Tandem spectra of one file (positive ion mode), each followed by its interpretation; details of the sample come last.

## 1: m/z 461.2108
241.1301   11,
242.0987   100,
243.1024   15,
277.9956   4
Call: Best ion formula, uncertain: C18H34N2NaO10+. A better scan would help confirm this. Estimated probability 0.88. Elutes at 0.6 min.
Peak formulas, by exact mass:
  242.0987 C9H17NNaO5+

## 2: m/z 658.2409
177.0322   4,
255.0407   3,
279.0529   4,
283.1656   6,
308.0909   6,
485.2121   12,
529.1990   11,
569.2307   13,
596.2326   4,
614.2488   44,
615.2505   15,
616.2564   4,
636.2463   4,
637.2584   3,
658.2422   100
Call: Precursor loses CO2 to 614.2488, C5H7NO3 to 529.1990. Elutes at 4.9 min.

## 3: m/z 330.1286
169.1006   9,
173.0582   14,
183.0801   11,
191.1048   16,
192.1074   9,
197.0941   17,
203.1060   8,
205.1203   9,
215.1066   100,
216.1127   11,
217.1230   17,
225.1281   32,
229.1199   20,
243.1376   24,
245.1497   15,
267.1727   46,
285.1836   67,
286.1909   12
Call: Reads as calcium adduct ion (CaC13H26N2O3S+). Estimated probability 0.50. Elutes at 6.6 min.

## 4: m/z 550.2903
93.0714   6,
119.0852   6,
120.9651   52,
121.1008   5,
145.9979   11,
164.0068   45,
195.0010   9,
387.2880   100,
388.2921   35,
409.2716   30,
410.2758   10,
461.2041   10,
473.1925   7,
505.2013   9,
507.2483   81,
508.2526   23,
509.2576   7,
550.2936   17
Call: Likely the lipid LPE 22:5 (C27H46NO7P, [M+Na]+). Estimated probability 0.79. Elutes at 6.8 min.
Peak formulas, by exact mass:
  119.0852 C9H11+
  121.1008 C9H13+
  145.9979 C2H6NNaO3P+
  164.0068 C6H5NaO4+•
  461.2041 C23H35NaO6P+ loss of C4H11NO
  507.2483 C25H41NaO7P+ loss of C2H5N
  550.2936 C27H46NNaO7P+ precursor

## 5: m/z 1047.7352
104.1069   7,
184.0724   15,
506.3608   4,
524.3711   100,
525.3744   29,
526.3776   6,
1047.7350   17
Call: Composition C52H109N2O14P2+; not identified further. Some main peaks are unassigned, so the spectrum may be mixed. Elutes at 7.7 min.

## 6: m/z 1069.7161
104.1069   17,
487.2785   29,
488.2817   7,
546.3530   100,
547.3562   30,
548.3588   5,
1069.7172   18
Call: Composition C52H108N2NaO14P2+; not identified further. Some main peaks are unassigned, so the spectrum may be mixed. Elutes at 7.7 min.

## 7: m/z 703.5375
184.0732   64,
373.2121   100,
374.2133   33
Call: Candidate ion formulas, none certain: C38H76N2O7P+, score 0.19. Elutes at 8.4 min.

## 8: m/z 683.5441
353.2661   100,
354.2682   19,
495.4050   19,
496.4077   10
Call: Best ion formula, uncertain: C38H76NaO8+. A better scan would help confirm this. Estimated probability 0.79. Elutes at 8.4 min.

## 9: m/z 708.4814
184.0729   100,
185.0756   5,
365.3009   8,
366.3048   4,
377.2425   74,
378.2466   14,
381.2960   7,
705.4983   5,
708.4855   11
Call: Best ion formula, uncertain: C36H71NO10P+. Class: Glycerophospholipids. Estimated probability 0.76. Elutes at 9.0 min.
Peak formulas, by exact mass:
  184.0729 C5H15NO4P+
  377.2425 C19H38O5P+
  708.4855 C36H71NO10P+ precursor

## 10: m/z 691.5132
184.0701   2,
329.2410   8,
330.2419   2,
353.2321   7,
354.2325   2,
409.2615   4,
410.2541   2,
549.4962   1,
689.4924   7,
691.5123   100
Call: Best ion formula, uncertain: C39H72NaO8+. Elutes at 9.5 min.

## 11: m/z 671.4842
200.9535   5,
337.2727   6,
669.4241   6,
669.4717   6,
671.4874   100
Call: Best ion formula, uncertain: C39H68NaO7+. Elutes at 10.0 min.

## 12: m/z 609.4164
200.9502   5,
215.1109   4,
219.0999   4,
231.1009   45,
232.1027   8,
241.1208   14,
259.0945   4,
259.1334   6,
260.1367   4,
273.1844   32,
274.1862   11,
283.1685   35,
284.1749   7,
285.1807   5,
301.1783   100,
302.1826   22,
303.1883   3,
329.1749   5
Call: Likely formula C38H56O6 ([M+H]+, ion C38H57O6+). This ion alone may not settle the call. Estimated probability 0.87. Elutes at 10.1 min.
Peak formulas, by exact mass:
  219.0999 C13H15O3+
  231.1009 C14H15O3+
  241.1208 C16H17O2+
  259.1334 C16H19O3+
  273.1844 C18H25O2+
  283.1685 C19H23O2+
  301.1783 C19H25O3+
  329.1749 C20H25O4+

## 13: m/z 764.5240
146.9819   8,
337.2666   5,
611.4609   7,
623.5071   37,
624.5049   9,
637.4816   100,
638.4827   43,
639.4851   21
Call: Best ion formula, uncertain: C43H75NO8P+. Class: Glycerophospholipids. Estimated probability 0.78. Elutes at 11.1 min.

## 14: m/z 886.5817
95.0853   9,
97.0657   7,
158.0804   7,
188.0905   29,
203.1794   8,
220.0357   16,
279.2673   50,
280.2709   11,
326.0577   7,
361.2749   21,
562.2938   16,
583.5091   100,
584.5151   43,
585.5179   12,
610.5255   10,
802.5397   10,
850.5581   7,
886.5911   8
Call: Tentatively CCCCCC=CCC=CCC=CCC=CCCCC(=O)OC(COC=CCCCCCCCCCCCCCC)COP(=O)(O)OCCNCC1(O)OCC(O)C(O)C1O or a related isomer (C47H84NO12P, [M+H]+). Class: Glycerophospholipids. Estimated probability 0.67. Elutes at 13.1 min.
Peak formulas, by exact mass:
  95.0853 C7H11+
  158.0804 C7H12NO3+
  188.0905 C8H14NO4+
  203.1794 C15H23+
  220.0357 C7H11NO5P+
  279.2673 C19H35O+
  583.5091 C39H67O3+
  802.5397 C46H77NO8P+ loss of CH8O4
  850.5581 C47H81NO10P+ loss of 2 H2O
Ranked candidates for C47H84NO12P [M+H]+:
  CCCCCC=CCC=CCC=CCC=CCCCC(=O)OC(COC=CCCCCCCCCCCCCCC)COP(=O)(O)OCCNCC1(O)OCC(O)C(O)C1O 67%
  none of these 33%

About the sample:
Source given for the study: food metagenome
Acquired on: maXis
Extract: ethanol
Material: turkey
Method: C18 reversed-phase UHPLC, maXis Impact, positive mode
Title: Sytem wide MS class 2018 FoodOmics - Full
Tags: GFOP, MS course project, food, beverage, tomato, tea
